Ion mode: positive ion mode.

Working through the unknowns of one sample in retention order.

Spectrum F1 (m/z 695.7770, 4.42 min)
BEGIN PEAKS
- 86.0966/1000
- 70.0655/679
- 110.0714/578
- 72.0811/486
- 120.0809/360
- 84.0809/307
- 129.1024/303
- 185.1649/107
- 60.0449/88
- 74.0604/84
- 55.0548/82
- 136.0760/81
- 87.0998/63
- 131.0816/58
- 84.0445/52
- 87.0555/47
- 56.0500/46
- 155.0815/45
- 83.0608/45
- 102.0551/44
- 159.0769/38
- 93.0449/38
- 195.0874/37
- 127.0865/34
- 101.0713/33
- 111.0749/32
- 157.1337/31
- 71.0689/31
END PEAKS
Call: By mass alone: 136.0760 C8H10NO+, 131.0816 C5H11N2O2+, 129.1024 C6H13N2O+, 120.0809 C8H10N+, 110.0714 C5H8N3+, 86.0966 C5H12N+, 84.0809 C5H10N+, 84.0445 C4H6NO+, 74.0604 C3H8NO+, 72.0811 C4H10N+, 70.0655 C4H8N+, 60.0449 C2H6NO+, 55.0548 C4H7+.

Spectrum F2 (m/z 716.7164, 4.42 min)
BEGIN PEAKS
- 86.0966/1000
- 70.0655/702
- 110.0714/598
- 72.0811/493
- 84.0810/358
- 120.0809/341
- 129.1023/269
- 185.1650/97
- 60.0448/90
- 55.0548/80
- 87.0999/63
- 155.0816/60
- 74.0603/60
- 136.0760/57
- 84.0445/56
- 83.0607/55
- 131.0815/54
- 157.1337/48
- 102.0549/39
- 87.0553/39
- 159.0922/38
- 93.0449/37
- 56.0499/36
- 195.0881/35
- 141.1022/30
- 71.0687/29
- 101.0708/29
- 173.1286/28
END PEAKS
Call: By mass alone: 155.0816 C7H11N2O2+, 136.0760 C8H10NO+, 131.0815 C5H11N2O2+, 129.1023 C6H13N2O+, 120.0809 C8H10N+, 110.0714 C5H8N3+, 86.0966 C5H12N+, 84.0810 C5H10N+, 84.0445 C4H6NO+, 83.0607 C4H7N2+, 74.0603 C3H8NO+, 72.0811 C4H10N+, 70.0655 C4H8N+, 60.0448 C2H6NO+, 55.0548 C4H7+.

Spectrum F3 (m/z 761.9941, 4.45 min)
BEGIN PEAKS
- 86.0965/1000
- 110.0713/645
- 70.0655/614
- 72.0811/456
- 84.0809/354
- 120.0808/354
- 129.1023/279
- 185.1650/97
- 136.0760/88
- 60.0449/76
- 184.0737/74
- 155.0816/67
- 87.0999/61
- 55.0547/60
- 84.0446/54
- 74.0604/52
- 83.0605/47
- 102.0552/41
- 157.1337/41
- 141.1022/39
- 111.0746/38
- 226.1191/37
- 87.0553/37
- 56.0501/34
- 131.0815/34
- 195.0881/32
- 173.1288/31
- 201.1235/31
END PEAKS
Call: By mass alone: 155.0816 C7H11N2O2+, 136.0760 C8H10NO+, 129.1023 C6H13N2O+, 120.0808 C8H10N+, 110.0713 C5H8N3+, 86.0965 C5H12N+, 84.0809 C5H10N+, 84.0446 C4H6NO+, 74.0604 C3H8NO+, 72.0811 C4H10N+, 70.0655 C4H8N+, 60.0449 C2H6NO+, 55.0547 C4H7+.

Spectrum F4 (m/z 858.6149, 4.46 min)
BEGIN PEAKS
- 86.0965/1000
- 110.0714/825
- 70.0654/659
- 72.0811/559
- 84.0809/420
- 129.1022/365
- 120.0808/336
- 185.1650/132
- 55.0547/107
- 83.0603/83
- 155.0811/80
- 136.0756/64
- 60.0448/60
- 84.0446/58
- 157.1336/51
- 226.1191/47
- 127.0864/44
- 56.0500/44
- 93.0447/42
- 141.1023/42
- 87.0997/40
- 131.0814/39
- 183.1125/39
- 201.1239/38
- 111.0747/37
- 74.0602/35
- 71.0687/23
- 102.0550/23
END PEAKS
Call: By mass alone: 157.1336 C8H17N2O+, 155.0811 C7H11N2O2+, 136.0756 C8H10NO+, 129.1022 C6H13N2O+, 120.0808 C8H10N+, 110.0714 C5H8N3+, 86.0965 C5H12N+, 84.0809 C5H10N+, 84.0446 C4H6NO+, 83.0603 C4H7N2+, 72.0811 C4H10N+, 70.0654 C4H8N+, 60.0448 C2H6NO+, 55.0547 C4H7+.

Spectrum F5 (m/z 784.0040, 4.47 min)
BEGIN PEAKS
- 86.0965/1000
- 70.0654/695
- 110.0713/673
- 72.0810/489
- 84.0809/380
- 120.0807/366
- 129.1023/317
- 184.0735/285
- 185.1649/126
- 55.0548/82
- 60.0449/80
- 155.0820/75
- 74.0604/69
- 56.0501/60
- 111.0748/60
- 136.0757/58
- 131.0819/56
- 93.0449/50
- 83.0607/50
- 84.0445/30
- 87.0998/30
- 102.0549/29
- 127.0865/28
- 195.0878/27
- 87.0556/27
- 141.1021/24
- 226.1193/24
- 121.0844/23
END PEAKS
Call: By mass alone: 155.0820 C7H11N2O2+, 136.0757 C8H10NO+, 131.0819 C5H11N2O2+, 129.1023 C6H13N2O+, 120.0807 C8H10N+, 110.0713 C5H8N3+, 93.0449 C5H5N2+, 86.0965 C5H12N+, 84.0809 C5H10N+, 74.0604 C3H8NO+, 72.0810 C4H10N+, 70.0654 C4H8N+, 60.0449 C2H6NO+, 56.0501 C3H6N+, 55.0548 C4H7+.

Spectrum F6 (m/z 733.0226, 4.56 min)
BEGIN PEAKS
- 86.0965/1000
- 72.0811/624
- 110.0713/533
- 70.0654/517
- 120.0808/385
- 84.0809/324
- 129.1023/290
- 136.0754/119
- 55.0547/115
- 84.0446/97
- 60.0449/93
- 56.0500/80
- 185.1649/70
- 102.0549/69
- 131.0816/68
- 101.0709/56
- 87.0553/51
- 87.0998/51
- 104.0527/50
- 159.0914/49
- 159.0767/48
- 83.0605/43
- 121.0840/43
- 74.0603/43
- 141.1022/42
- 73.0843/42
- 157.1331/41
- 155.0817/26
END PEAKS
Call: By mass alone: 136.0754 C8H10NO+, 131.0816 C5H11N2O2+, 129.1023 C6H13N2O+, 120.0808 C8H10N+, 110.0713 C5H8N3+, 102.0549 C4H8NO2+, 101.0709 C4H9N2O+, 87.0553 C3H7N2O+, 86.0965 C5H12N+, 84.0809 C5H10N+, 84.0446 C4H6NO+, 72.0811 C4H10N+, 70.0654 C4H8N+, 60.0449 C2H6NO+, 56.0500 C3H6N+, 55.0547 C4H7+.

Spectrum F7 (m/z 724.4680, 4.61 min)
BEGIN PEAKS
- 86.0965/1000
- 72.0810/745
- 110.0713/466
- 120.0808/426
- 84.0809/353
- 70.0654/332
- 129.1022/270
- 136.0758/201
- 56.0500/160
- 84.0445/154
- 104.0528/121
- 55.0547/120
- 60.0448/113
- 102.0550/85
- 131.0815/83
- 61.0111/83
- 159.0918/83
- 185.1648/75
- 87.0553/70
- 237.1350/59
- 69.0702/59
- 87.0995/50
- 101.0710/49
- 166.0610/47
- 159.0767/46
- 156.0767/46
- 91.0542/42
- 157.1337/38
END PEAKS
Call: By mass alone: 159.0918 C10H11N2+, 136.0758 C8H10NO+, 131.0815 C5H11N2O2+, 129.1022 C6H13N2O+, 120.0808 C8H10N+, 110.0713 C5H8N3+, 102.0550 C4H8NO2+, 87.0553 C3H7N2O+, 86.0965 C5H12N+, 84.0809 C5H10N+, 84.0445 C4H6NO+, 72.0810 C4H10N+, 70.0654 C4H8N+, 69.0702 C5H9+, 60.0448 C2H6NO+, 56.0500 C3H6N+, 55.0547 C4H7+. Ranked ion formulas (unconfirmed): C45H62N3O5+ 0.17.

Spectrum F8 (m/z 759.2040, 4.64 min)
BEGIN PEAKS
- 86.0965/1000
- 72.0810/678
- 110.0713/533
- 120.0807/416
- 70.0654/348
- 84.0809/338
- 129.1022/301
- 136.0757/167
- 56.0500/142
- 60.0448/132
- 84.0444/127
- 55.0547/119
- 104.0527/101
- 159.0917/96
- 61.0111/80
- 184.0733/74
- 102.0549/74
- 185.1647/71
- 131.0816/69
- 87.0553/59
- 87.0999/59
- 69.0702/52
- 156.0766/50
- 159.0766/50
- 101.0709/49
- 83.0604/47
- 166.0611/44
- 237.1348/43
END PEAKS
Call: By mass alone: 159.0917 C10H11N2+, 156.0766 C6H10N3O2+, 136.0757 C8H10NO+, 131.0816 C5H11N2O2+, 129.1022 C6H13N2O+, 120.0807 C8H10N+, 110.0713 C5H8N3+, 102.0549 C4H8NO2+, 87.0553 C3H7N2O+, 86.0965 C5H12N+, 84.0809 C5H10N+, 84.0444 C4H6NO+, 72.0810 C4H10N+, 70.0654 C4H8N+, 69.0702 C5H9+, 60.0448 C2H6NO+, 56.0500 C3H6N+, 55.0547 C4H7+.
